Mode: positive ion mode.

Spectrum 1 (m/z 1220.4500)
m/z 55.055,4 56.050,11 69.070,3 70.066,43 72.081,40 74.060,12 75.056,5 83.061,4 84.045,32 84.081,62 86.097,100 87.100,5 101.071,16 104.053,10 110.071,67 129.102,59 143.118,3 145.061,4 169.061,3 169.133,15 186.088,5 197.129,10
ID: Low-mass fragments fit 129.102 C6H13N2O+, 110.071 C5H8N3+, 101.071 C4H9N2O+, 86.097 C5H12N+, 84.081 C5H10N+, 84.045 C4H6NO+, 74.060 C3H8NO+, 72.081 C4H10N+, 70.066 C4H8N+, 56.050 C3H6N+. Commonly read as 110.071 (histidine immonium), 86.097 (leucine or isoleucine immonium), 84.081 (lysine or pipecolate immonium), though other structures fit. No confident formula. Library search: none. Elutes at 3.6 min.

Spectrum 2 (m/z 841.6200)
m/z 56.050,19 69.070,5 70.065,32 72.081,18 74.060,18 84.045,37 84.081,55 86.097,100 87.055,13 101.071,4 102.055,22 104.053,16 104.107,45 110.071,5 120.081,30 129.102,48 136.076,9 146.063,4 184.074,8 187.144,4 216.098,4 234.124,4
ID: Low-mass fragments fit 129.102 C6H13N2O+, 120.081 C8H10N+, 104.107 C5H14NO+, 102.055 C4H8NO2+, 87.055 C3H7N2O+, 86.097 C5H12N+, 84.081 C5H10N+, 84.045 C4H6NO+, 74.060 C3H8NO+, 72.081 C4H10N+, 70.065 C4H8N+, 56.050 C3H6N+. Commonly read as 120.081 (phenylalanine immonium), 104.107 (choline), 84.081 (lysine or pipecolate immonium), though other structures fit. No confident formula. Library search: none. Elutes at 6.0 min.

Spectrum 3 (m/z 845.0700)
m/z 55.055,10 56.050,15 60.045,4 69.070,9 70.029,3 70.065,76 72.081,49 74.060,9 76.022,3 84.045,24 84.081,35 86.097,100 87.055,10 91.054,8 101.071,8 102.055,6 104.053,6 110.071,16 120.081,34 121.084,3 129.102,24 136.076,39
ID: Low-mass fragments fit 136.076 C8H10NO+, 120.081 C8H10N+, 110.071 C5H8N3+, 102.055 C4H8NO2+, 101.071 C4H9N2O+, 91.054 C7H7+, 87.055 C3H7N2O+, 86.097 C5H12N+, 84.081 C5H10N+, 84.045 C4H6NO+, 74.060 C3H8NO+, 72.081 C4H10N+, 70.065 C4H8N+, 69.070 C5H9+, 56.050 C3H6N+, 55.055 C4H7+. Commonly read as 136.076 (tyrosine immonium), 120.081 (phenylalanine immonium), 110.071 (histidine immonium), though other structures fit. No confident formula. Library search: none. Elutes at 5.6 min.

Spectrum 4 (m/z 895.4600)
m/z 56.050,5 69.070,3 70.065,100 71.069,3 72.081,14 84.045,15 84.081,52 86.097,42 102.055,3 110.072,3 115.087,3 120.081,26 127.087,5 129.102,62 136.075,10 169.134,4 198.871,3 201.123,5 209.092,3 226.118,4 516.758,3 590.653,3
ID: Low-mass fragments fit 129.102 C6H13N2O+, 127.087 C6H11N2O+, 120.081 C8H10N+, 86.097 C5H12N+, 84.081 C5H10N+, 84.045 C4H6NO+, 72.081 C4H10N+, 70.065 C4H8N+. Commonly read as 120.081 (phenylalanine immonium), 86.097 (leucine or isoleucine immonium), 84.081 (lysine or pipecolate immonium), though other structures fit. No confident formula. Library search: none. Elutes at 3.9 min.

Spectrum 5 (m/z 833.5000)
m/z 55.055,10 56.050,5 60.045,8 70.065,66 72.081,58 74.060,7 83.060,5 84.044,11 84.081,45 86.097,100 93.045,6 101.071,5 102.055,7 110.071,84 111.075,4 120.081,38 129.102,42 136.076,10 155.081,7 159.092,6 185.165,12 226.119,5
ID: Low-mass fragments fit 159.092 C10H11N2+, 136.076 C8H10NO+, 129.102 C6H13N2O+, 120.081 C8H10N+, 110.071 C5H8N3+, 102.055 C4H8NO2+, 101.071 C4H9N2O+, 93.045 C5H5N2+, 86.097 C5H12N+, 84.081 C5H10N+, 84.044 C4H6NO+, 83.060 C4H7N2+, 74.060 C3H8NO+, 72.081 C4H10N+, 70.065 C4H8N+, 60.045 C2H6NO+, 55.055 C4H7+. Commonly read as 120.081 (phenylalanine immonium), 110.071 (histidine immonium), 86.097 (leucine or isoleucine immonium), though other structures fit. No confident formula. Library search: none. Elutes at 4.5 min.

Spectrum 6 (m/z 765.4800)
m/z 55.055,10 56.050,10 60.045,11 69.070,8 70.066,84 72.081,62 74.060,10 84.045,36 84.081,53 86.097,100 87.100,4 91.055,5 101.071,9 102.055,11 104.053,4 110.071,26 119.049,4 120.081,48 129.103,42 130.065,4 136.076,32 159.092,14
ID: Low-mass fragments fit 159.092 C10H11N2+, 136.076 C8H10NO+, 129.103 C6H13N2O+, 120.081 C8H10N+, 102.055 C4H8NO2+, 101.071 C4H9N2O+, 86.097 C5H12N+, 84.081 C5H10N+, 84.045 C4H6NO+, 74.060 C3H8NO+, 72.081 C4H10N+, 70.066 C4H8N+, 69.070 C5H9+, 60.045 C2H6NO+, 56.050 C3H6N+, 55.055 C4H7+. Commonly read as 136.076 (tyrosine immonium), 120.081 (phenylalanine immonium), 86.097 (leucine or isoleucine immonium), though other structures fit. No confident formula. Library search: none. Elutes at 4.7 min.

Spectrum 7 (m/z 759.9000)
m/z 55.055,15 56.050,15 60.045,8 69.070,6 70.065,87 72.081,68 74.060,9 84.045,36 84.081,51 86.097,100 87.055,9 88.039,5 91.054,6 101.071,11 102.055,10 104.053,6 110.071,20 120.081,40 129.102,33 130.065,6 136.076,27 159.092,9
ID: Low-mass fragments fit 159.092 C10H11N2+, 136.076 C8H10NO+, 130.065 C9H8N+, 129.102 C6H13N2O+, 120.081 C8H10N+, 110.071 C5H8N3+, 102.055 C4H8NO2+, 101.071 C4H9N2O+, 91.054 C7H7+, 87.055 C3H7N2O+, 86.097 C5H12N+, 84.081 C5H10N+, 84.045 C4H6NO+, 74.060 C3H8NO+, 72.081 C4H10N+, 70.065 C4H8N+, 69.070 C5H9+, 60.045 C2H6NO+, 56.050 C3H6N+, 55.055 C4H7+. Commonly read as 136.076 (tyrosine immonium), 120.081 (phenylalanine immonium), 110.071 (histidine immonium), though other structures fit. No confident formula. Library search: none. Elutes at 4.8 min.

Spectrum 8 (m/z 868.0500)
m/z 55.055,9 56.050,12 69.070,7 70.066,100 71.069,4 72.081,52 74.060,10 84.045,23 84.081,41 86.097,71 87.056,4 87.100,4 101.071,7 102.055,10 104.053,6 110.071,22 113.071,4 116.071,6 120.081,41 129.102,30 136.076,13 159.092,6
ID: Low-mass fragments fit 159.092 C10H11N2+, 136.076 C8H10NO+, 129.102 C6H13N2O+, 120.081 C8H10N+, 116.071 C5H10NO2+, 110.071 C5H8N3+, 102.055 C4H8NO2+, 101.071 C4H9N2O+, 86.097 C5H12N+, 84.081 C5H10N+, 84.045 C4H6NO+, 74.060 C3H8NO+, 72.081 C4H10N+, 70.066 C4H8N+, 69.070 C5H9+, 56.050 C3H6N+, 55.055 C4H7+. Commonly read as 120.081 (phenylalanine immonium), 110.071 (histidine immonium), 86.097 (leucine or isoleucine immonium), though other structures fit. No confident formula. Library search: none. Elutes at 5.0 min.

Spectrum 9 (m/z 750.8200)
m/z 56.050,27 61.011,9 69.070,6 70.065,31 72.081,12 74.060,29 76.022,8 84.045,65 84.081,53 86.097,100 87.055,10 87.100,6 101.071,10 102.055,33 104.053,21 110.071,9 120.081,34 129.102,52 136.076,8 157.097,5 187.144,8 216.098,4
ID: Low-mass fragments fit 136.076 C8H10NO+, 129.102 C6H13N2O+, 120.081 C8H10N+, 110.071 C5H8N3+, 102.055 C4H8NO2+, 101.071 C4H9N2O+, 87.055 C3H7N2O+, 86.097 C5H12N+, 84.081 C5H10N+, 84.045 C4H6NO+, 74.060 C3H8NO+, 72.081 C4H10N+, 70.065 C4H8N+, 69.070 C5H9+, 56.050 C3H6N+. Commonly read as 120.081 (phenylalanine immonium), 86.097 (leucine or isoleucine immonium), 84.081 (lysine or pipecolate immonium), though other structures fit. No confident formula. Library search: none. Elutes at 4.0 min.

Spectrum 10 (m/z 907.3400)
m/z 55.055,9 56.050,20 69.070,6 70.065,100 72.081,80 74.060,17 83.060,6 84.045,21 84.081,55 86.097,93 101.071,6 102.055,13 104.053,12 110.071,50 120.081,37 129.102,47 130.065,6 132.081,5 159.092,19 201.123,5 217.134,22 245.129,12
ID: Low-mass fragments fit 159.092 C10H11N2+, 132.081 C9H10N+, 130.065 C9H8N+, 129.102 C6H13N2O+, 120.081 C8H10N+, 110.071 C5H8N3+, 102.055 C4H8NO2+, 101.071 C4H9N2O+, 86.097 C5H12N+, 84.081 C5H10N+, 84.045 C4H6NO+, 83.060 C4H7N2+, 74.060 C3H8NO+, 72.081 C4H10N+, 70.065 C4H8N+, 69.070 C5H9+, 56.050 C3H6N+, 55.055 C4H7+. Commonly read as 159.092 (tryptophan immonium), 120.081 (phenylalanine immonium), 110.071 (histidine immonium), though other structures fit. No confident formula. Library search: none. Elutes at 4.5 min.

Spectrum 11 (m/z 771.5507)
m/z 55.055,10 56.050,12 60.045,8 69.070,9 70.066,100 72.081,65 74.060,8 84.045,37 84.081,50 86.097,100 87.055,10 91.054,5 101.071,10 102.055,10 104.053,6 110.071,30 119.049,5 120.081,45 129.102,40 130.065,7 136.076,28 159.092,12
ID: Low-mass fragments fit 159.092 C10H11N2+, 136.076 C8H10NO+, 130.065 C9H8N+, 129.102 C6H13N2O+, 120.081 C8H10N+, 110.071 C5H8N3+, 102.055 C4H8NO2+, 101.071 C4H9N2O+, 87.055 C3H7N2O+, 86.097 C5H12N+, 84.081 C5H10N+, 84.045 C4H6NO+, 74.060 C3H8NO+, 72.081 C4H10N+, 70.066 C4H8N+, 69.070 C5H9+, 60.045 C2H6NO+, 56.050 C3H6N+, 55.055 C4H7+. Commonly read as 136.076 (tyrosine immonium), 120.081 (phenylalanine immonium), 110.071 (histidine immonium), though other structures fit. No confident formula. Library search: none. Elutes at 4.8 min.

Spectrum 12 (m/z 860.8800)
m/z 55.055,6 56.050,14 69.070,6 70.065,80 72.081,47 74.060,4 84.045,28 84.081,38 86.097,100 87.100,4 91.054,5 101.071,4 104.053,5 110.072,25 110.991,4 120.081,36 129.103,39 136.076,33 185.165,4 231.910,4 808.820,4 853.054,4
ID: Low-mass fragments fit 136.076 C8H10NO+, 129.103 C6H13N2O+, 120.081 C8H10N+, 91.054 C7H7+, 86.097 C5H12N+, 84.081 C5H10N+, 84.045 C4H6NO+, 72.081 C4H10N+, 70.065 C4H8N+, 69.070 C5H9+, 56.050 C3H6N+, 55.055 C4H7+. Commonly read as 136.076 (tyrosine immonium), 120.081 (phenylalanine immonium), 86.097 (leucine or isoleucine immonium), though other structures fit. No confident formula. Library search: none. Elutes at 5.7 min.

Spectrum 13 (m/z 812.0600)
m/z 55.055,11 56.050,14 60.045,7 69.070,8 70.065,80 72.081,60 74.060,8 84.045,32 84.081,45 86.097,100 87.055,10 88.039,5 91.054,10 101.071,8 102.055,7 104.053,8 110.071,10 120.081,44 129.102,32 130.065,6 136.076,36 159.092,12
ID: Low-mass fragments fit 159.092 C10H11N2+, 136.076 C8H10NO+, 130.065 C9H8N+, 129.102 C6H13N2O+, 120.081 C8H10N+, 110.071 C5H8N3+, 102.055 C4H8NO2+, 101.071 C4H9N2O+, 91.054 C7H7+, 88.039 C3H6NO2+, 87.055 C3H7N2O+, 86.097 C5H12N+, 84.081 C5H10N+, 84.045 C4H6NO+, 74.060 C3H8NO+, 72.081 C4H10N+, 70.065 C4H8N+, 69.070 C5H9+, 60.045 C2H6NO+, 56.050 C3H6N+, 55.055 C4H7+. Commonly read as 136.076 (tyrosine immonium), 120.081 (phenylalanine immonium), 86.097 (leucine or isoleucine immonium), though other structures fit. No confident formula. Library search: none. Elutes at 4.7 min.

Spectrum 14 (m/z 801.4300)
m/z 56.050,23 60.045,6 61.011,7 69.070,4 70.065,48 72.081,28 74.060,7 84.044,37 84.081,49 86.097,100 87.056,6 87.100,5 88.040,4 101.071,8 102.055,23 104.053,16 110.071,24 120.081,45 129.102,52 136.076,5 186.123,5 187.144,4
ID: Low-mass fragments fit 120.081 C8H10N+, 110.071 C5H8N3+, 102.055 C4H8NO2+, 101.071 C4H9N2O+, 87.056 C3H7N2O+, 86.097 C5H12N+, 84.081 C5H10N+, 84.044 C4H6NO+, 74.060 C3H8NO+, 72.081 C4H10N+, 70.065 C4H8N+, 60.045 C2H6NO+, 56.050 C3H6N+. Commonly read as 120.081 (phenylalanine immonium), 110.071 (histidine immonium), 86.097 (leucine or isoleucine immonium), though other structures fit. No confident formula. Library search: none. Elutes at 4.3 min.

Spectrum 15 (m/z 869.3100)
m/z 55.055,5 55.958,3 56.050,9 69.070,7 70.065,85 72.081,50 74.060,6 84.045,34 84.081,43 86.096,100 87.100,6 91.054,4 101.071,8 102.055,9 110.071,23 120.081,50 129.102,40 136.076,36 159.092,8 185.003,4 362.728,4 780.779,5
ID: Low-mass fragments fit 159.092 C10H11N2+, 136.076 C8H10NO+, 129.102 C6H13N2O+, 120.081 C8H10N+, 110.071 C5H8N3+, 102.055 C4H8NO2+, 101.071 C4H9N2O+, 86.096 C5H12N+, 84.081 C5H10N+, 84.045 C4H6NO+, 74.060 C3H8NO+, 72.081 C4H10N+, 70.065 C4H8N+, 69.070 C5H9+, 56.050 C3H6N+, 55.055 C4H7+. Commonly read as 136.076 (tyrosine immonium), 120.081 (phenylalanine immonium), 110.071 (histidine immonium), though other structures fit. No confident formula. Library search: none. Elutes at 5.6 min.

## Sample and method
Species: Mus musculus
Instrument: Q Exactive
Extract: methanol-water (1:1)
Method: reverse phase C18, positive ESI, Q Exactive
Material: liver
Data set: ABX 3D Mouse Plates 1-16
